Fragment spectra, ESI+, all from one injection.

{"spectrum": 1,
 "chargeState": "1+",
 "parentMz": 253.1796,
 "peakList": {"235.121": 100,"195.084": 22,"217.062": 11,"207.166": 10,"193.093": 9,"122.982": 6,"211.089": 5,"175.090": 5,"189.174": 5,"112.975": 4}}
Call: Ion formula C15H25O3+; adduct and structure open. This scan alone may not settle the call. Much of the strong signal is not assigned to this ion. It comes off at 5.4 min.

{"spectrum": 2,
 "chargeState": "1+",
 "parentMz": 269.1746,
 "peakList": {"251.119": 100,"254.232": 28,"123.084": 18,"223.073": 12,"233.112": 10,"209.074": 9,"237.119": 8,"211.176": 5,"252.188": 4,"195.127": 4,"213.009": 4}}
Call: Tentative composition C15H25O4+. This scan alone may not settle the call. Much of the strong signal is not assigned to this ion. It comes off at 6.0 min.

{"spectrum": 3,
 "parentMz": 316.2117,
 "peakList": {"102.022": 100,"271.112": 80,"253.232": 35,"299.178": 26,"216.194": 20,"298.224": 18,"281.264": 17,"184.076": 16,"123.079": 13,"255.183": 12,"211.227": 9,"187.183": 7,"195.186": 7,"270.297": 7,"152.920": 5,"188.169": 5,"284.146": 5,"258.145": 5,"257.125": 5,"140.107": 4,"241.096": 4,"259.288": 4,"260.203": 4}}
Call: Tentative composition C16H30NO5+. Much of the strong signal is not assigned to this ion. It comes off at 4.9 min.

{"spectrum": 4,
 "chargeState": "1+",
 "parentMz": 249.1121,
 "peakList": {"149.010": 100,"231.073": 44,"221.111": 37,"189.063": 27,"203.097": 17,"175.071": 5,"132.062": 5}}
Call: Ion formula C14H17O4+; adduct and structure open. This scan alone may not settle the call. Much of the strong signal is not assigned to this ion. It comes off at 5.8 min.

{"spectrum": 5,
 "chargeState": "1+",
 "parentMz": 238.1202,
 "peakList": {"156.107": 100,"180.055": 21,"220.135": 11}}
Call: Candidate ion formulas, none certain: C9H21NO4P+ 0.34. It comes off at 5.2 min.

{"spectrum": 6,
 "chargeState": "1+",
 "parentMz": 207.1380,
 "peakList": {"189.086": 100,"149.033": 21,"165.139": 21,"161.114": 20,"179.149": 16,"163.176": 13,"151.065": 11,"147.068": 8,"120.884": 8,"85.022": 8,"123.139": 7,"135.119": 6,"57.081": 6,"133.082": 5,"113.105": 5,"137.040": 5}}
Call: Ion formula C13H19O2+; adduct and structure open. This scan alone may not settle the call. Much of the strong signal is not assigned to this ion. It comes off at 5.7 min.

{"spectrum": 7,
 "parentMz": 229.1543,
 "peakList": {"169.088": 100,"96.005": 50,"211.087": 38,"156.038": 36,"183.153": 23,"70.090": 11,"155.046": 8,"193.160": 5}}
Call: Ion formula C11H21N2O3+; adduct and structure open. This scan alone may not settle the call. Much of the strong signal is not assigned to this ion. It comes off at 4.9 min.

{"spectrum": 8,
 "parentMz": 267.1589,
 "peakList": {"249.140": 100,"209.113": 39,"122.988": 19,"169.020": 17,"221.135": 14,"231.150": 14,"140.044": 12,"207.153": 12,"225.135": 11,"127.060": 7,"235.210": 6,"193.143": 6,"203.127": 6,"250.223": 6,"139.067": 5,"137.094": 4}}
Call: Ion formula C15H23O4+; adduct and structure open. This scan alone may not settle the call. Much of the strong signal is not assigned to this ion. It comes off at 5.3 min.

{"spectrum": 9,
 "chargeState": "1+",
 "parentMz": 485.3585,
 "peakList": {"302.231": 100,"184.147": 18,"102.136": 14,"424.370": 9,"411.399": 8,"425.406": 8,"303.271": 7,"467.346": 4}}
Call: Tentatively CC1(C)CC(OC(=O)CCC(=O)OC2CC(C)(C)N(CCO)C(C)(C)C2)CC(C)(C)N1CCO (C26H48N2O6, [M+H]+). This scan alone may not settle the call. Estimated probability 0.67. It comes off at 5.5 min.
Structure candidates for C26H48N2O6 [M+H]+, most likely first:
CC1(C)CC(OC(=O)CCC(=O)OC2CC(C)(C)N(CCO)C(C)(C)C2)CC(C)(C)N1CCO, p=0.67
CCON1C(C)(C)CC(OC(=O)CCC(=O)OC2CC(C)(C)N(OCC)C(C)(C)C2)CC1(C)C, p=0.04
none of these, p=0.29
Peak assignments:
302.231 C16H32NO4+
467.346 C26H47N2O5+ (H2O lost)

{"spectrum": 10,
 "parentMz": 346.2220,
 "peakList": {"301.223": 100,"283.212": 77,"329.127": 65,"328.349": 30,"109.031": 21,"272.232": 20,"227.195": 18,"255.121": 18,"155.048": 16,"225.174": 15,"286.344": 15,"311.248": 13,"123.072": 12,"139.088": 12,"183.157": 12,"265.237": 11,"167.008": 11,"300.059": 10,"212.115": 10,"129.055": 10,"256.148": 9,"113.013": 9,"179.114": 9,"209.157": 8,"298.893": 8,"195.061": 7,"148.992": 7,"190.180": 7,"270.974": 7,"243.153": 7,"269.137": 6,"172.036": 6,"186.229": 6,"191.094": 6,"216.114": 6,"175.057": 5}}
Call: Tentative composition C17H32NO6+. Much of the strong signal is not assigned to this ion. It comes off at 5.3 min.

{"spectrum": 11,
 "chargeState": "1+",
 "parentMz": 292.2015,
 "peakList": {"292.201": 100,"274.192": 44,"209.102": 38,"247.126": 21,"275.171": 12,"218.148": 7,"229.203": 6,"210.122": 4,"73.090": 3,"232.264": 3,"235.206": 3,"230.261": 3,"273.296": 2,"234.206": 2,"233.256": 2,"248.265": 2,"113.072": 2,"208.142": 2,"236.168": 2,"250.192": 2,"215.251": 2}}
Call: Tentative composition C16H26N3O2+. It comes off at 5.1 min.

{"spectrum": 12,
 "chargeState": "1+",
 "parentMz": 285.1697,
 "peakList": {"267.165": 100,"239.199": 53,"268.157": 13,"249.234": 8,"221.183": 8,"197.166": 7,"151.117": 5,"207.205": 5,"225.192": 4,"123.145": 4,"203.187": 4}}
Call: Tentative composition C15H25O5+. Much of the strong signal is not assigned to this ion. It comes off at 5.0 min.

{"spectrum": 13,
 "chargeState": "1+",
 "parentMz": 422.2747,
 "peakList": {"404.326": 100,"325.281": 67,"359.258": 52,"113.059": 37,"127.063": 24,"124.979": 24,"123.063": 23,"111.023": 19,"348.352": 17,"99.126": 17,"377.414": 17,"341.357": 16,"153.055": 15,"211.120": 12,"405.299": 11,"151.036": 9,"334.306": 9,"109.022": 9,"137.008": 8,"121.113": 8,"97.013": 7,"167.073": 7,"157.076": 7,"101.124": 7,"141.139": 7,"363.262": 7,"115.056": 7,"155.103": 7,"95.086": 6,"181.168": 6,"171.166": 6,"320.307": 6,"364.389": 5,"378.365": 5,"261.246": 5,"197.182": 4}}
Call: Small ions: 157.076 C10H9N2+, 141.139 C8H17N2+, 113.059 C6H9O2+. It comes off at 5.0 min.

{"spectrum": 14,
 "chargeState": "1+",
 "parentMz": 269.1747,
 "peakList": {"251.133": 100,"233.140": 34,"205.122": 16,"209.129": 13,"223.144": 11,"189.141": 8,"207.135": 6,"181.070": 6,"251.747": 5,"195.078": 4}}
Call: Ion formula C15H25O4+; adduct and structure open. This scan alone may not settle the call. Much of the strong signal is not assigned to this ion. It comes off at 4.9 min.

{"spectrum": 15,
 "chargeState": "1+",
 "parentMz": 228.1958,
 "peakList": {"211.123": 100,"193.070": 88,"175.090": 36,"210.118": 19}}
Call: Tentative composition C13H26NO2+. This scan alone may not settle the call. Much of the strong signal is not assigned to this ion. It comes off at 5.9 min.

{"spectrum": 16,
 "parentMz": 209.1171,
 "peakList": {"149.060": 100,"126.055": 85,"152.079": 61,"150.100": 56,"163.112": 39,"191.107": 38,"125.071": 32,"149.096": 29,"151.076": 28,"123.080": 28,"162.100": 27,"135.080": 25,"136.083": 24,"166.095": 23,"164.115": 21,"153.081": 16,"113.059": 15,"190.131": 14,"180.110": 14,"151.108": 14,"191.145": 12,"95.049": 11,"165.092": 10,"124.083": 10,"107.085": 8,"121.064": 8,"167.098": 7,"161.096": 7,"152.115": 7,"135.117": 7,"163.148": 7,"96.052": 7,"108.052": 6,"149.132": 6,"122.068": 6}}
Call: Tentative composition C12H17O3+. May be an in-source fragment. It comes off at 5.9 min.

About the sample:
Organism: Homo sapiens
MS platform: LTQ Orbitrap Velos
Treatment: icMERS-CoV infection
Method: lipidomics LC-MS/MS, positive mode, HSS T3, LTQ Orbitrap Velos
Material: primary lung fibroblasts
Time: 0 h
Dataset: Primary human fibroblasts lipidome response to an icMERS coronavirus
